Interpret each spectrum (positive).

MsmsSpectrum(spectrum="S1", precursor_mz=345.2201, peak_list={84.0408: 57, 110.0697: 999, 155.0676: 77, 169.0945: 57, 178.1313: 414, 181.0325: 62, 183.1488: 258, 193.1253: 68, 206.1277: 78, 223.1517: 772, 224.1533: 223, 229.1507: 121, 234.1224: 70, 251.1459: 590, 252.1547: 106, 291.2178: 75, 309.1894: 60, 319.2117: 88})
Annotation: Likely magnesium adduct ion: MgC13H34N2O5Na+. Observed at 233 s.

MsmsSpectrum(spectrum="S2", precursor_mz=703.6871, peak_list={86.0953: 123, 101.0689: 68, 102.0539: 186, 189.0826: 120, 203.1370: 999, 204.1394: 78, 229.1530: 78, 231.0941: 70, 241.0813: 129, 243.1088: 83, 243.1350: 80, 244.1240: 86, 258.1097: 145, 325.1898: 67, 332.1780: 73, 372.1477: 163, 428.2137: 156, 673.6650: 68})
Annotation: Fragments with one fitting formula: 102.0539 C4H8NO2+, 101.0689 C4H9N2O+, 86.0953 C5H12N+. Observed at 202 s.

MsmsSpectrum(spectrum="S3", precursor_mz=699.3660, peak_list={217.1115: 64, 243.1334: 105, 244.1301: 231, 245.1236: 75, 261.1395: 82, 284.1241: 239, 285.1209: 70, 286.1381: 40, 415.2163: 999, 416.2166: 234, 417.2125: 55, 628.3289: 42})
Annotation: Ranked ion formulas (unconfirmed): C41H49F2N4O4+, score 0.38; C38H50F3N4O5+, score 0.32. Observed at 225 s.

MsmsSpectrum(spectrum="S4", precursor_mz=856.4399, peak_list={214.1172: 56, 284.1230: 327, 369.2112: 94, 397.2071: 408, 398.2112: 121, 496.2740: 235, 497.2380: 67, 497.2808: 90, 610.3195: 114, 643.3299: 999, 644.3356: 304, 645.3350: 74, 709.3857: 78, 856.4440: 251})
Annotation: Ion C37H62N9O14+, likely [M+H]+ of C37H61N9O14; structure open. Likely class: Carboxylic acids and derivatives. Observed at 199 s.
Ranked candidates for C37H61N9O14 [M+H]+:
- CCC(C)C(NC(=O)C(CCC(=O)O)NC(=O)CNC(=O)C1CCCN1C(=O)C(NC(=O)C(N)CC(N)=O)C(C)C)C(=O)NC(C(=O)NC(CCC(=O)O)C(=O)O)C(C)C (in silico), p=7%
- CC(C)CC(NC(=O)C(CCC(=O)O)NC(=O)CNC(=O)C1CCCN1C(=O)C(NC(=O)C(N)CC(N)=O)C(C)C)C(=O)NC(C(=O)NC(CCC(=O)O)C(=O)O)C(C)C (in silico), p=4%
- none of these, p=89%
Annotated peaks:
- m/z 214.1172 C9H16N3O3+

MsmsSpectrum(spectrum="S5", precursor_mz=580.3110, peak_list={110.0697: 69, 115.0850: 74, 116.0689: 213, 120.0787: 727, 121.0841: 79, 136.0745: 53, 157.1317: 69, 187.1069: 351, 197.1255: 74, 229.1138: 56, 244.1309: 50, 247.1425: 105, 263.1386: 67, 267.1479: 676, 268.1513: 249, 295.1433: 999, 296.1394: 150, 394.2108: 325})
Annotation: [M+H]+ of C31H41N5O6; probably CC(NC(=O)C(NC(=O)C(Cc1ccccc1)NC(=O)C(N)Cc1ccccc1)C(C)C)C(=O)N1CCCC1C(=O)O or a near isomer. Likely class: Polypeptides. Observed at 230 s.
Ranked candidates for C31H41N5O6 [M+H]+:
- CC(NC(=O)C(NC(=O)C(Cc1ccccc1)NC(=O)C(N)Cc1ccccc1)C(C)C)C(=O)N1CCCC1C(=O)O, p=76%
- none of these, p=24%
Annotated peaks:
- m/z 296.1394 C22H18N+
- m/z 267.1479 C17H19N2O+
- m/z 247.1425 C14H19N2O2+
- m/z 244.1309 C15H18NO2+
- m/z 197.1255 C10H17N2O2+
- m/z 187.1069 C8H15N2O3+
- m/z 157.1317 C8H17N2O+
- m/z 136.0745 C8H10NO+
- m/z 120.0787 C8H10N+
- m/z 116.0689 C5H10NO2+
- m/z 115.0850 C5H11N2O+
- m/z 110.0697 C5H8N3+

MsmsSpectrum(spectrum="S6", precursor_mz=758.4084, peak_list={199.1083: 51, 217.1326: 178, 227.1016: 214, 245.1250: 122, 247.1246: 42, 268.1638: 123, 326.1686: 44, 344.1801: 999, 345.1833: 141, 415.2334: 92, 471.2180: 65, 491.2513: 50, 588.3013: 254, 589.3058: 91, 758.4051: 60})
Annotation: Ion C37H56N7O10+, likely [M+H]+ of C37H55N7O10; structure open. Observed at 233 s.
Ranked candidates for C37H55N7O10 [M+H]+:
- CC(NC(=O)C(N)C(C)C)C(=O)N1CCCC1C(=O)NC(Cc1ccccc1)C(=O)N1CCCC1C(=O)NC(CCC(=O)O)C(=O)NC(C(=O)O)C(C)C (in silico), p=22%
- none of these, p=78%
Annotated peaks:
- m/z 758.4051 C37H56N7O10+ (precursor)
- m/z 268.1638 C13H22N3O3+
- m/z 245.1250 C14H17N2O2+
- m/z 217.1326 C13H17N2O+

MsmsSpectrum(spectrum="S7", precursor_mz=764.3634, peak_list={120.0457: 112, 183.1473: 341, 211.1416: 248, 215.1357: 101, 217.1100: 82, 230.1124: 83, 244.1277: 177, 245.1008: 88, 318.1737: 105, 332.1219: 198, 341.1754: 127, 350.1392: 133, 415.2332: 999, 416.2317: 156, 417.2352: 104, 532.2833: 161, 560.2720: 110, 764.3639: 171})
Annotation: Best ion formula, uncertain: C35H54N7O10S+. Observed at 229 s.
Ranked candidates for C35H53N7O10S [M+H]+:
- CC(C)CC(NC(=O)C1CCCN1C(=O)C(CCS(C)=O)NC(=O)C(NC(=O)C(N)C(C)O)C(C)O)C(=O)NC(Cc1c[nH]c2ccccc12)C(=O)O (in silico), p=11%
- CCC(C)C(NC(=O)C1CCCN1C(=O)C(CCS(C)=O)NC(=O)C(NC(=O)C(N)C(C)O)C(C)O)C(=O)NC(Cc1c[nH]c2ccccc12)C(=O)O (in silico), p=4%
- none of these, p=85%
Annotated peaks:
- m/z 764.3639 C35H54N7O10S+ (precursor)
- m/z 217.1100 C8H17N4OS+
- m/z 211.1416 C11H19N2O2+
- m/z 183.1473 C10H19N2O+
- m/z 120.0457 C4H10NOS+

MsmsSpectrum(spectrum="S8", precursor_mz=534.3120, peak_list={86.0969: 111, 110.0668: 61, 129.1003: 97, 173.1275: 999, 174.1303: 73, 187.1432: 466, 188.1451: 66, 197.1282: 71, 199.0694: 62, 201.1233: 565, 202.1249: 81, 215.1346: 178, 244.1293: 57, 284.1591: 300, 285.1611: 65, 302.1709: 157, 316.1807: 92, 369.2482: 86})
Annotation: Best ion formula, uncertain: C23H44N5O9+. Observed at 199 s.
Annotated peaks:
- m/z 316.1807 C9H26N5O7+
- m/z 201.1233 C12H15N3+•
- m/z 199.0694 C8H11N2O4+
- m/z 187.1432 C9H19N2O2+
- m/z 173.1275 C8H17N2O2+
- m/z 129.1003 C6H13N2O+

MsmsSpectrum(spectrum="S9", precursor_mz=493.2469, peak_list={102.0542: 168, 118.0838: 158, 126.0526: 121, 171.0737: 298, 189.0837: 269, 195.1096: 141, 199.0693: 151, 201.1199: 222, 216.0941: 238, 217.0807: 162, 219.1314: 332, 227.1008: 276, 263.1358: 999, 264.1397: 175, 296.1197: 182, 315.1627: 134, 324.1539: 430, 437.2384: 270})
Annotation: Fragments with one fitting formula: 102.0542 C4H8NO2+. Observed at 200 s.

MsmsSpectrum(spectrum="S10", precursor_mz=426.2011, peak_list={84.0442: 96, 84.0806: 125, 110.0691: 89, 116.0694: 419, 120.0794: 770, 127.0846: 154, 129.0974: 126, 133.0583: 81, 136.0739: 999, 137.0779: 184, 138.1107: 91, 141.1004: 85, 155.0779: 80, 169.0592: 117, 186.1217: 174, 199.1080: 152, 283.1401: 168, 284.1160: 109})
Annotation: [M+H]+ of C23H27N3O5; a weak lead is Phe-Tyr-Pro, NC(Cc1ccccc1)C(=O)NC(Cc1ccc(O)cc1)C(=O)N1CCCC1C(=O)O or something close to it. Observed at 195 s.
Ranked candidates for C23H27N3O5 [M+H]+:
- Phe-Tyr-Pro, NC(Cc1ccccc1)C(=O)NC(Cc1ccc(O)cc1)C(=O)N1CCCC1C(=O)O, p=56%
- Tyr-Phe-Pro, NC(Cc1ccc(O)cc1)C(=O)NC(Cc1ccccc1)C(=O)N1CCCC1C(=O)O, p=9%
- none of these, p=35%
Annotated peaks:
- m/z 284.1160 C21H16O+•
- m/z 283.1401 C17H19N2O2+ (C6H9NO3 lost)
- m/z 199.1080 C12H13N3+•
- m/z 186.1217 C8H16N3O2+
- m/z 169.0592 C7H9N2O3+
- m/z 141.1004 C7H13N2O+
- m/z 136.0739 C8H10NO+
- m/z 133.0583 C4H9N2O3+
- m/z 127.0846 C6H11N2O+
- m/z 120.0794 C8H10N+
- m/z 116.0694 C5H10NO2+
- m/z 110.0691 C5H8N3+
- m/z 84.0806 C5H10N+
- m/z 84.0442 C4H6NO+

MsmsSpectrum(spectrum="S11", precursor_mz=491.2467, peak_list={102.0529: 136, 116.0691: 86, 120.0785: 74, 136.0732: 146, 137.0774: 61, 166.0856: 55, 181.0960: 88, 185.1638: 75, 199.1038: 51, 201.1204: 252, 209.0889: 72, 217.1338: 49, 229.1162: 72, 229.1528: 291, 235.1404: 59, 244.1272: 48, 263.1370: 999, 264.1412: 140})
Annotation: Best ion formula, uncertain: C24H35N4O7+. Observed at 206 s.
Annotated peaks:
- m/z 263.1370 C14H19N2O3+
- m/z 244.1272 C10H18N3O4+
- m/z 235.1404 C13H19N2O2+
- m/z 229.1528 C11H21N2O3+
- m/z 229.1162 C10H17N2O4+
- m/z 209.0889 C10H13N2O3+
- m/z 201.1204 C9H17N2O3+
- m/z 185.1638 C10H21N2O+
- m/z 181.0960 C9H13N2O2+
- m/z 166.0856 C9H12NO2+
- m/z 120.0785 C8H10N+
- m/z 116.0691 C5H10NO2+

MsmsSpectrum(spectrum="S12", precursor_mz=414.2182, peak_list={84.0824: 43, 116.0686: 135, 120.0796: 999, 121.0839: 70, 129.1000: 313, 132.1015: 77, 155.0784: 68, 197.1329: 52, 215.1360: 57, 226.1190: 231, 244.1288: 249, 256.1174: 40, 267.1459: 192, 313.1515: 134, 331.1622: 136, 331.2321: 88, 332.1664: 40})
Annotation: Fragments with one fitting formula: 132.1015 C6H14NO2+, 120.0796 C8H10N+, 116.0686 C5H10NO2+. Often a marker: 120.0796 (phenylalanine immonium); isomers are possible. Observed at 206 s.

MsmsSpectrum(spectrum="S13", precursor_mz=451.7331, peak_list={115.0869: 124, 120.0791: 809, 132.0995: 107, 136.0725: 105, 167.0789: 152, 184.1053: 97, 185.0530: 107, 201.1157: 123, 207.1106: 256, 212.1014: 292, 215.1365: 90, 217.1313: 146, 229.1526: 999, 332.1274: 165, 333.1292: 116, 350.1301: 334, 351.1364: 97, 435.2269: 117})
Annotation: Fragments with one fitting formula: 120.0791 C8H10N+. Often a marker: 120.0791 (phenylalanine immonium); isomers are possible. Observed at 233 s.

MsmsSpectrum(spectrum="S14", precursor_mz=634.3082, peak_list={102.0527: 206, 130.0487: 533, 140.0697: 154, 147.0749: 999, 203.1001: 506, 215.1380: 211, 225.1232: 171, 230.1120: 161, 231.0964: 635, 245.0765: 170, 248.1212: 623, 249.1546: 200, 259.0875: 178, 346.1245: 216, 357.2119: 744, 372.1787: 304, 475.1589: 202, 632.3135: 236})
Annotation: Best ion formula, uncertain: C27H46N5O12+. The selected precursor is its M+2 isotope peak. Observed at 203 s.

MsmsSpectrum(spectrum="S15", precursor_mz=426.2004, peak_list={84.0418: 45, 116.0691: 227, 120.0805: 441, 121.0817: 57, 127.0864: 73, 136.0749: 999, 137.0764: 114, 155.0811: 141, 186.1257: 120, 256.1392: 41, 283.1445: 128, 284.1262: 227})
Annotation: [M+H]+ of C23H27N3O5; a weak lead is Phe-Tyr-Pro, NC(Cc1ccccc1)C(=O)NC(Cc1ccc(O)cc1)C(=O)N1CCCC1C(=O)O or something close to it. Likely class: Carboxylic acids and derivatives. Observed at 198 s.
Ranked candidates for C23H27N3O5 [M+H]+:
- Phe-Tyr-Pro, NC(Cc1ccccc1)C(=O)NC(Cc1ccc(O)cc1)C(=O)N1CCCC1C(=O)O, p=60%
- Tyr-Phe-Pro, NC(Cc1ccc(O)cc1)C(=O)NC(Cc1ccccc1)C(=O)N1CCCC1C(=O)O, p=9%
- none of these, p=31%
Annotated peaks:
- m/z 284.1262 C17H18NO3+ (C6H10N2O2 lost)
- m/z 283.1445 C22H19+ (CH9N3O5 lost)
- m/z 186.1257 C13H16N+
- m/z 155.0811 C7H11N2O2+
- m/z 136.0749 C8H10NO+
- m/z 127.0864 C6H11N2O+
- m/z 120.0805 C8H10N+
- m/z 116.0691 C5H10NO2+

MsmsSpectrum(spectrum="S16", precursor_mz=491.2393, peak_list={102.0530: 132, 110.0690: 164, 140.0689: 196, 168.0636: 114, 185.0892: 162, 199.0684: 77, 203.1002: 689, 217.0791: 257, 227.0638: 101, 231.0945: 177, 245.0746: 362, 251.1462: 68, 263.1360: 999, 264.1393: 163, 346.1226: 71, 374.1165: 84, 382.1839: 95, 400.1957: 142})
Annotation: Fragments with one fitting formula: 102.0530 C4H8NO2+. Observed at 216 s.

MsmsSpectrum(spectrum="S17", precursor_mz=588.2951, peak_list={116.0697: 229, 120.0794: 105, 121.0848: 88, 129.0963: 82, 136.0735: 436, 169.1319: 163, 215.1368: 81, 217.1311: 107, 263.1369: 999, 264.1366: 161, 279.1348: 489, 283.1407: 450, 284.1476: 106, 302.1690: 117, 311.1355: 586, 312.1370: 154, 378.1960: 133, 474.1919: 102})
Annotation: Fragments with one fitting formula: 121.0848 C5H13O3+, 120.0794 C8H10N+, 116.0697 C5H10NO2+. Observed at 223 s.

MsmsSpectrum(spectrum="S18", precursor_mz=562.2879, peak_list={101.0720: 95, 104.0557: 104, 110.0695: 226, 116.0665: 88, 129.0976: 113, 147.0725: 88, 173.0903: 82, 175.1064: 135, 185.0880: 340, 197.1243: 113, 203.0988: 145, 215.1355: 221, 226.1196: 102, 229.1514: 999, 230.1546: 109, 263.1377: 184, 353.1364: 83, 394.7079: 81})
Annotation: Ion C24H44N5O8S+, likely [M+H]+ of C24H43N5O8S; structure open. This scan alone may not settle the call. Observed at 209 s.
Annotated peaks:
- m/z 263.1377 C14H19N2O3+
- m/z 229.1514 C11H21N2O3+
- m/z 197.1243 C8H15N5O+•
- m/z 185.0880 C6H11N5O2+•
- m/z 175.1064 C7H15N2O3+
- m/z 173.0903 C7H13N2O3+
- m/z 110.0695 C5H8N3+

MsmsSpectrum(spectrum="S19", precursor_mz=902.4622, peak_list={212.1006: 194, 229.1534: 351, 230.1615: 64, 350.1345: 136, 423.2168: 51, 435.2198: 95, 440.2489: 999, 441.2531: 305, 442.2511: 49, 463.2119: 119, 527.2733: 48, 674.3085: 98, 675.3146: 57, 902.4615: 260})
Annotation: [M+H]+ of C42H63N9O13; a weak lead is CCC(C)C(NC(=O)C1CCCN1C(=O)C(CC(N)=O)NC(=O)C1CCCN1C(=O)C(NC(=O)C(CC(=O)O)NC(=O)C(CO)NC(=O)C(N)Cc1ccccc1)C(C)CC)C(=O)O or something close to it. Likely class: Peptidomimetics. Observed at 231 s.
Ranked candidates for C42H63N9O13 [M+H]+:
- CCC(C)C(NC(=O)C1CCCN1C(=O)C(CC(N)=O)NC(=O)C1CCCN1C(=O)C(NC(=O)C(CC(=O)O)NC(=O)C(CO)NC(=O)C(N)Cc1ccccc1)C(C)CC)C(=O)O, p=28%
- none of these, p=72%
Annotated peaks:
- m/z 902.4615 C42H64N9O13+ (precursor)
- m/z 230.1615 C14H20N3+
- m/z 229.1534 C11H21N2O3+
- m/z 212.1006 C9H14N3O3+

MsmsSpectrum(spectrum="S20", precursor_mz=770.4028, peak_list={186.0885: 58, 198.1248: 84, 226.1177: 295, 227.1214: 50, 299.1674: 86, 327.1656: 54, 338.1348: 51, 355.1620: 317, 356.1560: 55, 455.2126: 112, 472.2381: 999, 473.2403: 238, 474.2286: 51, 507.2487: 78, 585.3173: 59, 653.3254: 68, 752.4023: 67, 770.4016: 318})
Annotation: Best ion formula, uncertain: C33H56N9O12+. Observed at 198 s.
Annotated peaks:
- m/z 770.4016 C33H56N9O12+ (precursor)
- m/z 198.1248 C14H16N+

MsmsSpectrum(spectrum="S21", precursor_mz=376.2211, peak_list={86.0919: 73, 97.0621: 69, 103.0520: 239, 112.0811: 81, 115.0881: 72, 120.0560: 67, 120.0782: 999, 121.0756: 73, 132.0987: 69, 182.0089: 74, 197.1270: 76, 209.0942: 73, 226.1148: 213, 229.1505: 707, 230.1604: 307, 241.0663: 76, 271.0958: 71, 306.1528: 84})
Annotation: Best ion formula, uncertain: C20H30N3O4+. Observed at 226 s.

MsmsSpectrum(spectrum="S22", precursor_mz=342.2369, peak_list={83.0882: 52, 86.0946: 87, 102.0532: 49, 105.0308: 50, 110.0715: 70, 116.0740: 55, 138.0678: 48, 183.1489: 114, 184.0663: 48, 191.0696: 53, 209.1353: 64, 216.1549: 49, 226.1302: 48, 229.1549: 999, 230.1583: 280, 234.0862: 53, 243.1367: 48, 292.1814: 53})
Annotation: [M+H]+ of C17H31N3O4; a weak lead is diprotin A, CCC(C)C(N)C(=O)N1CCCC1C(=O)NC(C(=O)O)C(C)CC or something close to it. Observed at 208 s.
Ranked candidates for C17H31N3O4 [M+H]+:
- diprotin A, CCC(C)C(N)C(=O)N1CCCC1C(=O)NC(C(=O)O)C(C)CC, p=24%
- CCC(C)C(N)C(=O)N1CCC(C(=O)NC(C(=O)O)C(C)C)CC1, p=7%
- CC(C)CC(N)C(=O)N1CCC(C(=O)NC(C(=O)O)C(C)C)CC1, p=4%
- Ile-Pro-Leu, CCC(C)C(N)C(=O)N1CCCC1C(=O)NC(CC(C)C)C(=O)O, p=3%
- none of these, p=62%
Annotated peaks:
- m/z 226.1302 C14H16N3+ (C3H16O4 lost)
- m/z 102.0532 C4H8NO2+
- m/z 86.0946 C5H12N+

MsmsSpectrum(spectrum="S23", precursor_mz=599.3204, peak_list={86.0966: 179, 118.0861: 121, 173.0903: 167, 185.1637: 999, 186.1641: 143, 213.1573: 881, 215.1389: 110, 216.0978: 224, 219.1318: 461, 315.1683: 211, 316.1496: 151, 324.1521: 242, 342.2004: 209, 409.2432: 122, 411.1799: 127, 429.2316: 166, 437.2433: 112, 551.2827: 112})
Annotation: Fragments with one fitting formula: 118.0861 C5H12NO2+, 86.0966 C5H12N+. Often a marker: 86.0966 (leucine or isoleucine immonium); isomers are possible. Observed at 219 s.

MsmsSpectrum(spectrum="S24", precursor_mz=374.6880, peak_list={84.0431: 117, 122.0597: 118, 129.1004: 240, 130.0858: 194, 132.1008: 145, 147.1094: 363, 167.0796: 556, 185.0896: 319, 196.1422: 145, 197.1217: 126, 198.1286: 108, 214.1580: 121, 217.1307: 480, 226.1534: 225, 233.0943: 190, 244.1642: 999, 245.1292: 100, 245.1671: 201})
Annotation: Fragments with one fitting formula: 130.0858 C6H12NO2+, 122.0597 C7H8NO+, 84.0431 C4H6NO+. Observed at 197 s.

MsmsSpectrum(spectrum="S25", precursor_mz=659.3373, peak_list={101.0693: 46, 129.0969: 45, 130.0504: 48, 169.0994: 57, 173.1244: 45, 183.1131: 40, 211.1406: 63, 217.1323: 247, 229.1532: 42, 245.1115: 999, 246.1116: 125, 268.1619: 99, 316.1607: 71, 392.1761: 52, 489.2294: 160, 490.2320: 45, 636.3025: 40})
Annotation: [M+H]+ of C32H46N6O9; probably CC(NC(=O)C(N)C(C)C)C(=O)N1CCCC1C(=O)NC(Cc1ccccc1)C(=O)N1CCCC1C(=O)NC(CCC(=O)O)C(=O)O or a near isomer. Likely class: Carboxylic acids and derivatives. This scan alone may not settle the call. Observed at 208 s.
Ranked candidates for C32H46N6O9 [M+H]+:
- CC(NC(=O)C(N)C(C)C)C(=O)N1CCCC1C(=O)NC(Cc1ccccc1)C(=O)N1CCCC1C(=O)NC(CCC(=O)O)C(=O)O, p=70%
- none of these, p=30%
Annotated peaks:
- m/z 489.2294 C24H33N4O7+ (C8H14N2O2 lost)
- m/z 268.1619 C13H22N3O3+
- m/z 246.1116 C14H16NO3+
- m/z 229.1532 C11H21N2O3+
- m/z 217.1323 C13H17N2O+
- m/z 169.0994 C13H13+
- m/z 101.0693 C4H9N2O+

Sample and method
Organism: Mus musculus
MS platform: maXis
Preparation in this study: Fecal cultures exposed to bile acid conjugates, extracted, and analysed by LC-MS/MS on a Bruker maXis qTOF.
Dose: 50 uM
Material: fecal culture
Treatment: Ile-conjugated bile acid
Method: LC-MS maXis
Dataset: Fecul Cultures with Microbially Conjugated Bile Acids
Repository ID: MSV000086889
